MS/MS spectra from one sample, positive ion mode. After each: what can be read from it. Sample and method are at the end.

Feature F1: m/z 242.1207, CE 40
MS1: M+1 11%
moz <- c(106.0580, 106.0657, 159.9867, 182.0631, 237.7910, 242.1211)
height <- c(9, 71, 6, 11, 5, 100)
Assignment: Fragments with one fitting formula: 106.0657 C7H8N+. Ranked ion formulas (unconfirmed): C12H20NO2S+ 0.20. Retention 501 s.

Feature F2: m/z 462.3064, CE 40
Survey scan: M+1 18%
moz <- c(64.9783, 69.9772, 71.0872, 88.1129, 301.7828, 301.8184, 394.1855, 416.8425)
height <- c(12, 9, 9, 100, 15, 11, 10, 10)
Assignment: Fragments with one fitting formula: 88.1129 C5H14N+. Ranked ion formulas (unconfirmed): C23H44NO8+ 0.11. Retention 607 s.

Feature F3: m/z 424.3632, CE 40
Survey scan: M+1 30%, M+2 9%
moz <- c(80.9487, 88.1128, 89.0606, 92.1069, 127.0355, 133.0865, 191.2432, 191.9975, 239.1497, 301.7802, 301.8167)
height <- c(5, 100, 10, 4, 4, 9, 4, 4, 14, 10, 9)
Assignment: Ion formula probably C22H50NO6+. Likely class: Organooxygen compounds. Estimated probability 0.89. Retention 552 s.
Peaks:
  239.1497 = C10H23O6+

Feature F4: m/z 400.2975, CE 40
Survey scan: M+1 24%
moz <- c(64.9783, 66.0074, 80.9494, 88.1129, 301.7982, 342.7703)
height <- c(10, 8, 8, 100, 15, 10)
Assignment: Fragments with one fitting formula: 88.1129 C5H14N+. Ranked ion formulas (unconfirmed): C22H43NO3P+ 0.35. Retention 541 s.

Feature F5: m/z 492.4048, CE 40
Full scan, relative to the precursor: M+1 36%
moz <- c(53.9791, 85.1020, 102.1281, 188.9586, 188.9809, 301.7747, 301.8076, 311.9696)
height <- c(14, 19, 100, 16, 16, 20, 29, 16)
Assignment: Ion formula probably C30H54NO4+. This scan alone may not settle the call. Estimated probability 0.87. Retention 545 s.
Peaks:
  102.1281 = C6H16N+
  85.1020 = C6H13+

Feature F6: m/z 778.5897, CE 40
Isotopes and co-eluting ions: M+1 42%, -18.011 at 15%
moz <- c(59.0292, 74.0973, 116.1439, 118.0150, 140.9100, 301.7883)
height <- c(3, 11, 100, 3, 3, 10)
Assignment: Fragments with one fitting formula: 116.1439 C7H18N+, 74.0973 C4H12N+. Retention 506 s.

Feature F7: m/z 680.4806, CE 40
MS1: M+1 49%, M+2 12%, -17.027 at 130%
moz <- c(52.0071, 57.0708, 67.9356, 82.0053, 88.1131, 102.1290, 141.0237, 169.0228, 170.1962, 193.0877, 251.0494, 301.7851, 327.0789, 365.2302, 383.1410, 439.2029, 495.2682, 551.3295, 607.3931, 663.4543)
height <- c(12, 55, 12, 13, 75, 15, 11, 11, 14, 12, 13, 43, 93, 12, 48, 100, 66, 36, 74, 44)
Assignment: Ion formula probably C42H67NO4P+. Retention 608 s.

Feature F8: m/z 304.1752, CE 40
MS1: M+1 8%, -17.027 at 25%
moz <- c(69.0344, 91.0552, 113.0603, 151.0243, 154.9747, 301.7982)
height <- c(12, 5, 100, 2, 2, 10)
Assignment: [M+NH4]+ of C14H22O6, probably C=C(C)C(=O)OCCOCCOCCOC(=O)C(=C)C. Likely class: Carboxylic acids and derivatives. Estimated probability 0.74. Retention 504 s.
Peaks:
  113.0603 = C6H9O2+
  91.0552 = C7H7+
  69.0344 = C4H5O+
Candidates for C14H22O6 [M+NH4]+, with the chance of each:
  74% C=C(C)C(=O)OCCOCCOCCOC(=O)C(=C)C
  26% not listed

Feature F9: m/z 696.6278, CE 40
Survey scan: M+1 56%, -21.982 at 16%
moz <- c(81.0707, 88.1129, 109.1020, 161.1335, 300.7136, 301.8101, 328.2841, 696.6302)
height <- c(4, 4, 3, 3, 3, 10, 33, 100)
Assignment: Fragments with one fitting formula: 161.1335 C12H17+, 109.1020 C8H13+, 88.1129 C5H14N+, 81.0707 C6H9+. Retention 568 s.

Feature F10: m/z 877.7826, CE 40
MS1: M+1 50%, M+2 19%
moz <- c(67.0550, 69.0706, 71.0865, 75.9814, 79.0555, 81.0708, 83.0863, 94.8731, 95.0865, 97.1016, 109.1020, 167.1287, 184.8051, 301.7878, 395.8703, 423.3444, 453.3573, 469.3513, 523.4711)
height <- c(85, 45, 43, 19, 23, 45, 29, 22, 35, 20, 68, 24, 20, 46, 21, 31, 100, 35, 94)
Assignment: Fragments with one fitting formula: 109.1020 C8H13+, 97.1016 C7H13+, 95.0865 C7H11+, 83.0863 C6H11+, 81.0708 C6H9+, 69.0706 C5H9+, 67.0550 C5H7+. Retention 572 s.

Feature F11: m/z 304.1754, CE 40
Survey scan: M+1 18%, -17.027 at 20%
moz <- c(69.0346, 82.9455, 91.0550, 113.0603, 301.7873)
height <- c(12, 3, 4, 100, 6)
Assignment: [M+NH4]+ of C14H22O6, probably C=C(C)C(=O)OCCOCCOCCOC(=O)C(=C)C. Likely class: Carboxylic acids and derivatives. Estimated probability 0.75. Retention 551 s.
Peaks:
  113.0603 = C6H9O2+
  91.0550 = C7H7+
  69.0346 = C4H5O+
Candidates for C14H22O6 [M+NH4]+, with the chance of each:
  75% C=C(C)C(=O)OCCOCCOCCOC(=O)C(=C)C
  25% not listed

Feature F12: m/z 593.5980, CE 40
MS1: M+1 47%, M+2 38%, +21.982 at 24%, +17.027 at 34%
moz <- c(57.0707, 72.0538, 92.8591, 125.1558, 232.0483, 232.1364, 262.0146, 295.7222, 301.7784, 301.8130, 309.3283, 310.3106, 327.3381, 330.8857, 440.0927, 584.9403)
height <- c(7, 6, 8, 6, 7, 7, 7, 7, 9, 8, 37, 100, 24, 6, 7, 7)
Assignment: Ion formula C38H77N2O2+; adduct and structure open. This scan alone may not settle the call. Retention 506 s.

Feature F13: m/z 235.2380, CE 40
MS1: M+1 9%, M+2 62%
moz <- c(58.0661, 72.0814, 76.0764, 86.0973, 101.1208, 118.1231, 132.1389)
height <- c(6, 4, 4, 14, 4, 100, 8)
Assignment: Ion formula probably C12H31N2O2+. Estimated probability 0.58. Retention 563 s.
Peaks:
  132.1389 = C7H18NO+
  118.1231 = C6H16NO+
  86.0973 = C5H12N+
  58.0661 = C3H8N+

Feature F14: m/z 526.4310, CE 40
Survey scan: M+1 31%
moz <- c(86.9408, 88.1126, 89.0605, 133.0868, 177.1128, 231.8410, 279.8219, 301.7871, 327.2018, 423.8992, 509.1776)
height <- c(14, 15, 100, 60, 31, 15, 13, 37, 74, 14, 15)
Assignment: Likely formula C27H56O8 ([M+NH4]+, ion C27H60NO8+). Likely class: Organooxygen compounds. Estimated probability 0.87. Retention 580 s.
Candidates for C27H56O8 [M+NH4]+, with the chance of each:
  26% CCCCCCCCCCCCCOCCOCCOCCOCCOCCOCCOCCO
  6% CCCCCCCCCCCC(C)OCCOCCOCCOCCOCCOCCOCCO (in silico)
  68% not listed

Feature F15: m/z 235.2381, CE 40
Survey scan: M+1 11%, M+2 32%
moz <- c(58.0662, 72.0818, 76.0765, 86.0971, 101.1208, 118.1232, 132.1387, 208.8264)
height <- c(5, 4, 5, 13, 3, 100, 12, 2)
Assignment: Ion formula probably C12H31N2O2+. Estimated probability 0.58. Retention 611 s.
Peaks:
  132.1387 = C7H18NO+
  118.1232 = C6H16NO+
  86.0971 = C5H12N+
  76.0765 = C3H10NO+
  72.0818 = C4H10N+
  58.0662 = C3H8N+

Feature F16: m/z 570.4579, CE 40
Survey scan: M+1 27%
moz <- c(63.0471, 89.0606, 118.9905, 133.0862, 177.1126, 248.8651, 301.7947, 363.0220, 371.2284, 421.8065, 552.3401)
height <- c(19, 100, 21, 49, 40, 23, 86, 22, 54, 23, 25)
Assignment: Ion formula probably C29H64NO9+. This scan alone may not settle the call. Retention 528 s.

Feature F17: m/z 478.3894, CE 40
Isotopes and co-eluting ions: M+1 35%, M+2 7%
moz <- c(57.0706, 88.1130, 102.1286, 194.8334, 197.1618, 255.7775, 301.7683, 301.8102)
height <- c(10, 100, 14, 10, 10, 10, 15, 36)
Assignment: Ion formula probably C29H52NO4+. This scan alone may not settle the call. Estimated probability 0.84. Retention 506 s.
Peaks:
  102.1286 = C6H16N+
  88.1130 = C5H14N+
  57.0706 = C4H9+

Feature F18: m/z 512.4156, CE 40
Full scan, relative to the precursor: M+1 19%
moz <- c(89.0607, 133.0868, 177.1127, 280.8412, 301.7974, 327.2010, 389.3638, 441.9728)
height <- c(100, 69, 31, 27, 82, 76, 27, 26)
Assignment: Likely formula C26H54O8 ([M+NH4]+, ion C26H58NO8+). Retention 542 s.

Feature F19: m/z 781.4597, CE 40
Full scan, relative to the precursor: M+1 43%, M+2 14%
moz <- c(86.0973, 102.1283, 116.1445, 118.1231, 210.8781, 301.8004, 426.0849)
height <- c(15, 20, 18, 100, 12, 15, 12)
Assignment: Fragments with one fitting formula: 118.1231 C6H16NO+, 116.1445 C7H18N+, 102.1283 C6H16N+, 86.0973 C5H12N+. Retention 507 s.

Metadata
Acquired on: Thermo Q Exactive HF hybrid Orbitrap
Run type: blank
Data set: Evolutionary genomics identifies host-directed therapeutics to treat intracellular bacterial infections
